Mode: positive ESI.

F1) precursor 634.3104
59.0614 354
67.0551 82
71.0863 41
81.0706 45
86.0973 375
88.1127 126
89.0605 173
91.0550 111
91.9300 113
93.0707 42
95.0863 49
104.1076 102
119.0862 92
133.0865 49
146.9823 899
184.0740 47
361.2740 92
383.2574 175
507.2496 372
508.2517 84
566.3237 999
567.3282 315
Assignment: Low-mass fragments fit 119.0862 C9H11+, 104.1076 C5H14NO+, 91.0550 C7H7+, 89.0605 C4H9O2+, 88.1127 C5H14N+, 86.0973 C5H12N+, 67.0551 C5H7+, 59.0614 C2H7N2+. Often a marker: 89.0605 (polyethylene glycol unit); isomers are possible. Eluted at 3.0 min.

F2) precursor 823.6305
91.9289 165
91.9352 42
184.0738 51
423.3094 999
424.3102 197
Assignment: Ion formula probably C46H88NaO10+. Eluted at 6.3 min.

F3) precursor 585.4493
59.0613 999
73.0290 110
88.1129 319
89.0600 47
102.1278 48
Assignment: Low-mass fragments fit 88.1129 C5H14N+, 73.0290 C3H5O2+, 59.0613 C2H7N2+. Ranked ion formulas (unconfirmed): C32H61N2O7+ (score 0.09, explains 74%). Eluted at 7.4 min.

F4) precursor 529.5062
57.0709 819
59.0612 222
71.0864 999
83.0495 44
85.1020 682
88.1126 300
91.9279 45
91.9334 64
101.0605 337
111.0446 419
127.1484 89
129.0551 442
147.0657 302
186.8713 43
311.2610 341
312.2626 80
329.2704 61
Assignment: Ion formula probably C32H66NO4+. What was isolated is the M+1 isotope of that ion. Confidence 0.84. Eluted at 8.0 min.

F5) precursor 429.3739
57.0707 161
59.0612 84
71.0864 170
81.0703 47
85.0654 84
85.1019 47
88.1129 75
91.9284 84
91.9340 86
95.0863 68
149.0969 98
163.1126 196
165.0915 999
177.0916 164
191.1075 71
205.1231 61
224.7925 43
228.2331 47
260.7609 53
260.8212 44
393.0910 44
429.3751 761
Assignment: Ion formula probably C29H49O2+. Class: Prenol lipids. Confidence 0.81. Eluted at 8.3 min.
Peaks:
  429.3751: C29H49O2+ (precursor)
  205.1231: C13H17O2+
  191.1075: C12H15O2+
  177.0916: C11H13O2+
  165.0915: C10H13O2+
  163.1126: C11H15O+
  149.0969: C10H13O+
  95.0863: C7H11+
  85.1019: C6H13+
  85.0654: C5H9O+
  81.0703: C6H9+
  71.0864: C5H11+
  57.0707: C4H9+
Structure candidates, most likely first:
  Cc1c(C)c2c(c(C)c1O)CCC(C)(C=CCC(C)CCCC(C)CCCC(C)C)O2 as [M+H]+ 0.20
  13-hydroxy-alpha-tocopherol, Cc1c(C)c2c(c(C)c1O)CCC(C)(CCCC(C)CCCC(C)CCCC(C)CO)O2 as [M+H-H2O]+ 0.04
  Cc1c(C)c2c(c(C)c1O)CCC(C)(CCCC(C)CCCC(C)CCCC(C)(C)O)O2 as [M+H-H2O]+ 0.03
  Cc1c(C)c2c(c(C)c1O)CCC(C)(CCCC(C)CCCC(C)CCC1CC1C)O2 as [M+H]+ 0.03
  other 0.70

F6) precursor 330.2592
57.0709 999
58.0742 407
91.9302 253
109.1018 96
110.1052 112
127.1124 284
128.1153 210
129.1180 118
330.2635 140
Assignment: Low-mass fragments fit 109.1018 C8H13+, 57.0709 C4H9+. Eluted at 8.6 min.

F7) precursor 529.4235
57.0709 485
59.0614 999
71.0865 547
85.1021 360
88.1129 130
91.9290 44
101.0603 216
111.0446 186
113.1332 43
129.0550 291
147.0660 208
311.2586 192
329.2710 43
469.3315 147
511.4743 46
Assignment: Ion formula probably C29H57N2O6+. This ion alone may not settle the call. Confidence 0.72. Eluted at 9.6 min.
Peaks:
  329.2710: C19H37O4+
  311.2586: C19H35O3+
  147.0660: C6H11O4+
  129.0550: C6H9O3+
  113.1332: C8H17+
  111.0446: C6H7O2+
  101.0603: C5H9O2+
  88.1129: C5H14N+
  85.1021: C6H13+
  71.0865: C5H11+
  59.0614: C2H7N2+
  57.0709: C4H9+

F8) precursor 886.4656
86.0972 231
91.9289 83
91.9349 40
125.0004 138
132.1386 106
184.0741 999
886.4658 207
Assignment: Low-mass fragments fit 132.1386 C7H18NO+, 86.0972 C5H12N+. Eluted at 9.7 min.

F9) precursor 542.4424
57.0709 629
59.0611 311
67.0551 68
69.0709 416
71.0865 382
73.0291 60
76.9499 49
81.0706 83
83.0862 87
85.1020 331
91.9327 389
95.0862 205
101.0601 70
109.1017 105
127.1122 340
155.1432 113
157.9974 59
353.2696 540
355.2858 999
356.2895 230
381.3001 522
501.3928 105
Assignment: Likely formula C31H56O6 ([M+NH4]+, ion C31H60NO6+). Class: Glycerolipids. Confidence 0.96. Eluted at 11.6 min.
Peaks:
  381.3001: C23H41O4+
  355.2858: C21H39O4+
  353.2696: C21H37O4+
  155.1432: C10H19O+
  127.1122: C8H15O+
  109.1017: C8H13+
  101.0601: C5H9O2+
  95.0862: C7H11+
  85.1020: C6H13+
  83.0862: C6H11+
  81.0706: C6H9+
  73.0291: C3H5O2+
  71.0865: C5H11+
  69.0709: C5H9+
  67.0551: C5H7+
  57.0709: C4H9+

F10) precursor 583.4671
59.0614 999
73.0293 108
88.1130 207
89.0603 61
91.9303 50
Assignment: Low-mass fragments fit 89.0603 C4H9O2+, 88.1130 C5H14N+, 73.0293 C3H5O2+, 59.0614 C2H7N2+. Eluted at 11.9 min.

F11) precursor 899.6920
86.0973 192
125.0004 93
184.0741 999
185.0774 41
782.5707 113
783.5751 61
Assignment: Probably PC 42:4;O, C50H92NO9P, as [M+NH4]+. Confidence 0.87. Eluted at 12.4 min.
Peaks:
  783.5751: C43H80N2O8P+
  782.5707: C44H81NO8P+
  184.0741: C5H15NO4P+
  125.0004: C2H6O4P+
  86.0973: C5H12N+

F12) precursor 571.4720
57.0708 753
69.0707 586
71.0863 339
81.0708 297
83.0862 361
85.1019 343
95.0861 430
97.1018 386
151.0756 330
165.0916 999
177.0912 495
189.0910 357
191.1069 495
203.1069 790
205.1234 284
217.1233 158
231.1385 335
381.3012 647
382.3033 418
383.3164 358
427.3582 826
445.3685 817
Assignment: Ranked ion formulas (unconfirmed): C37H63O4+ (score 0.74, explains 95%). Under C37H63O4+: fragments: 445.3685 C29H49O3+, 427.3582 C29H47O2+, 383.3164 C23H43O4+, 381.3012 C23H41O4+, 231.1385 C15H19O2+, 217.1233 C14H17O2+, 205.1234 C13H17O2+, 203.1069 C13H15O2+, 191.1069 C12H15O2+, 189.0910 C12H13O2+, 177.0912 C11H13O2+, 165.0916 C10H13O2+, 151.0756 C9H11O2+, 97.1018 C7H13+, 95.0861 C7H11+, 85.1019 C6H13+, 83.0862 C6H11+, 81.0708 C6H9+, 71.0863 C5H11+, 69.0707 C5H9+, 57.0708 C4H9+. Eluted at 12.6 min.

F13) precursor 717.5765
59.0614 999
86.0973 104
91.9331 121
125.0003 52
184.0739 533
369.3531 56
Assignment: Low-mass fragments fit 86.0973 C5H12N+, 59.0614 C2H7N2+. Eluted at 13.6 min.

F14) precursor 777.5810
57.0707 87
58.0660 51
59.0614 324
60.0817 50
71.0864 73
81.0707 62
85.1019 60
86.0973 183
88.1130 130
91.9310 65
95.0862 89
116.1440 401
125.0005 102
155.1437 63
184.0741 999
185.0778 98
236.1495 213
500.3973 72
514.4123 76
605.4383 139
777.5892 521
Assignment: Low-mass fragments fit 116.1440 C7H18N+, 95.0862 C7H11+, 88.1130 C5H14N+, 86.0973 C5H12N+, 85.1019 C6H13+, 81.0707 C6H9+, 71.0864 C5H11+, 60.0817 C3H10N+, 59.0614 C2H7N2+, 58.0660 C3H8N+, 57.0707 C4H9+. Eluted at 13.7 min.

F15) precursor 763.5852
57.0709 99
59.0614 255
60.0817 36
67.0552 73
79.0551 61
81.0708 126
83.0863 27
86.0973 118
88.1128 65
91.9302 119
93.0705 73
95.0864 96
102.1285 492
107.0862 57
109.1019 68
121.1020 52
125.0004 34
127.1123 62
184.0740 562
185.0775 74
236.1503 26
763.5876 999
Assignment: Low-mass fragments fit 121.1020 C9H13+, 109.1019 C8H13+, 107.0862 C8H11+, 102.1285 C6H16N+, 95.0864 C7H11+, 93.0705 C7H9+, 88.1128 C5H14N+, 86.0973 C5H12N+, 81.0708 C6H9+, 79.0551 C6H7+, 67.0552 C5H7+, 60.0817 C3H10N+, 59.0614 C2H7N2+, 57.0709 C4H9+. Eluted at 14.4 min.

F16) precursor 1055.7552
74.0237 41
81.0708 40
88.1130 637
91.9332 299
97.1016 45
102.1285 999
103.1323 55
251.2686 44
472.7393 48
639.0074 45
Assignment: Low-mass fragments fit 102.1285 C6H16N+, 88.1130 C5H14N+. Eluted at 15.8 min.

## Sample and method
Species: Homo sapiens
Acquired on: Q-Exactive
Preparation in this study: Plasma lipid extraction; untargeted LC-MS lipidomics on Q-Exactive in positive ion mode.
Method: positive mode LC-MS, Q-Exactive
Material: plasma
Clinical group: early-stage lung cancer
Dataset: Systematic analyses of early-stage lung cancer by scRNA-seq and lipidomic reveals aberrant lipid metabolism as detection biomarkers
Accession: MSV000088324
